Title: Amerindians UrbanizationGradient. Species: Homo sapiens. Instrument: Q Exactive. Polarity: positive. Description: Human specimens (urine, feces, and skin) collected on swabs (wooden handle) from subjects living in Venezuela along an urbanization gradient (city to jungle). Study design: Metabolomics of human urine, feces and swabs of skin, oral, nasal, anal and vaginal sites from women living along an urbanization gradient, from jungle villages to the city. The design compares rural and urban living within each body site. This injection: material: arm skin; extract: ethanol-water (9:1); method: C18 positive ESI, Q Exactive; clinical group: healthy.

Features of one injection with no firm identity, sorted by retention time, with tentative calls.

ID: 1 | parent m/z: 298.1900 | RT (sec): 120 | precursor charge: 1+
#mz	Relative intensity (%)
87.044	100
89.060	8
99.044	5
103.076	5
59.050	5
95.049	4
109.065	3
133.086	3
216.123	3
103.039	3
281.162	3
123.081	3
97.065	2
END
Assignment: Fragments with one fitting formula: 89.060 C4H9O2+, 87.044 C4H7O2+. No formula scored well. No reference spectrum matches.

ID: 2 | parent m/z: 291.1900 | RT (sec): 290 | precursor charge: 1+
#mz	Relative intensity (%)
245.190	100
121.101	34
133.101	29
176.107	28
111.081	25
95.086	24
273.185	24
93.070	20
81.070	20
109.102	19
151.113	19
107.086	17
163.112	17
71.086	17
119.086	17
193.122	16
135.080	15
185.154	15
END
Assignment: Fragments with one fitting formula: 133.101 C10H13+, 121.101 C9H13+, 119.086 C9H11+, 109.102 C8H13+, 107.086 C8H11+, 95.086 C7H11+, 93.070 C7H9+, 81.070 C6H9+, 71.086 C5H11+. No formula scored well. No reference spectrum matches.

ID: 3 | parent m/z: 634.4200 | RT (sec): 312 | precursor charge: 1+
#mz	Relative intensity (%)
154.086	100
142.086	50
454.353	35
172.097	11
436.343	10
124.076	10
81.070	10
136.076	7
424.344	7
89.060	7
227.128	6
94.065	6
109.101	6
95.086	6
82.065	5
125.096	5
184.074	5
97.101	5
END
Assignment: Fragments with one fitting formula: 109.101 C8H13+, 95.086 C7H11+, 94.065 C6H8N+, 89.060 C4H9O2+, 82.065 C5H8N+, 81.070 C6H9+. No formula scored well. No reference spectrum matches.
